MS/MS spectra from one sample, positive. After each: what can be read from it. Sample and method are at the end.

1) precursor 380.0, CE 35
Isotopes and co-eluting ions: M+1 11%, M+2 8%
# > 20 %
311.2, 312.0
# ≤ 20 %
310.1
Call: Reads as inorganic or metal-containing ion. A better scan would help confirm this. It comes off at 1998 s.

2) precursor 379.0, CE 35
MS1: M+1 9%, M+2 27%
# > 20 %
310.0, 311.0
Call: Reads as inorganic or metal-containing ion. A better scan would help confirm this. It comes off at 1999 s.

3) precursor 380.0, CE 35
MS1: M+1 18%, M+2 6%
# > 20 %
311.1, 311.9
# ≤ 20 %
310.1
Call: Reads as inorganic or metal-containing ion. A better scan would help confirm this. It comes off at 2011 s.

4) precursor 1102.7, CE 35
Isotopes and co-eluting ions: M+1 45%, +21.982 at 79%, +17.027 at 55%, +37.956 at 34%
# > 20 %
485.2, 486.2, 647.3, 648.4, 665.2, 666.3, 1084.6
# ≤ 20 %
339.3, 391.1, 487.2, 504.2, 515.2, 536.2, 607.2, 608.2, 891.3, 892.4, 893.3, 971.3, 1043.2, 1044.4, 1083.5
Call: Tentatively Aureobasidin A, CCC(C)C1NC(=O)C2CCCN2C(=O)C(Cc2ccccc2)N(C)C(=O)C(Cc2ccccc2)NC(=O)C(C(C)C)N(C)C(=O)C(C(C)CC)OC(=O)C(C(C)(C)O)N(C)C(=O)C(CC(C)C)NC(=O)C(C(C)C)N(C)C1=O or a related isomer (C60H92N8O11, [M+H]+). What was isolated is the M+1 isotope of that ion. It comes off at 2008 s.

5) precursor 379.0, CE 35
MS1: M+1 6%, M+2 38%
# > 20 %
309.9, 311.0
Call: Reads as inorganic or metal-containing ion. A better scan would help confirm this. It comes off at 1997 s.

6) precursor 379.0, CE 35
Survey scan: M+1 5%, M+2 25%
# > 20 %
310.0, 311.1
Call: Reads as inorganic or metal-containing ion. A better scan would help confirm this. It comes off at 2005 s.

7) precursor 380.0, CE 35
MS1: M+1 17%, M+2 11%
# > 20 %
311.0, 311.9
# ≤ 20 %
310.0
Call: Reads as inorganic or metal-containing ion. A better scan would help confirm this. It comes off at 2007 s.

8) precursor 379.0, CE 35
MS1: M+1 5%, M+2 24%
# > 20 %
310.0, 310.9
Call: Reads as inorganic or metal-containing ion. A better scan would help confirm this. It comes off at 2006 s.

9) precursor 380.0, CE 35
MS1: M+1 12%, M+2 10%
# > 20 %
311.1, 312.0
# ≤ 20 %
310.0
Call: Reads as inorganic or metal-containing ion. A better scan would help confirm this. It comes off at 2002 s.

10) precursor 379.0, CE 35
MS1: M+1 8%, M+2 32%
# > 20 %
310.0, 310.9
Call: Reads as inorganic or metal-containing ion. A better scan would help confirm this. It comes off at 2008 s.

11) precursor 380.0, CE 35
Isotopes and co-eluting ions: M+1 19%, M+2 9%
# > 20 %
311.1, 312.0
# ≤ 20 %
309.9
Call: Reads as inorganic or metal-containing ion. A better scan would help confirm this. It comes off at 1996 s.

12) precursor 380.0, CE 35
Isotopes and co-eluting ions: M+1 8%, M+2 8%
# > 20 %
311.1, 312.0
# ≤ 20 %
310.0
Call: Reads as inorganic or metal-containing ion. A better scan would help confirm this. It comes off at 2000 s.

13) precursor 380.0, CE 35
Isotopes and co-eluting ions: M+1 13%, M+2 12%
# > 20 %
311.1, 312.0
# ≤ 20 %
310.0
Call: Reads as inorganic or metal-containing ion. A better scan would help confirm this. It comes off at 2004 s.

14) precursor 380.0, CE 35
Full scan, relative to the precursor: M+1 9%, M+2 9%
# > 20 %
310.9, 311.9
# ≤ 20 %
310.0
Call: Reads as inorganic or metal-containing ion. A better scan would help confirm this. It comes off at 2009 s.

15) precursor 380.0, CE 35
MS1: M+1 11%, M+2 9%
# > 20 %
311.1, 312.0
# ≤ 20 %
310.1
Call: Reads as inorganic or metal-containing ion. A better scan would help confirm this. It comes off at 2006 s.

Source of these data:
Source given for the study: Spinacia oleracea
Mass spectrometer: LTQ-FT (Thermo Fisher Scientific)
This injection: tissue: leaf; treatment: UV cut film; cultivar: Nihon; organism: Spinacia oleracea
Accession: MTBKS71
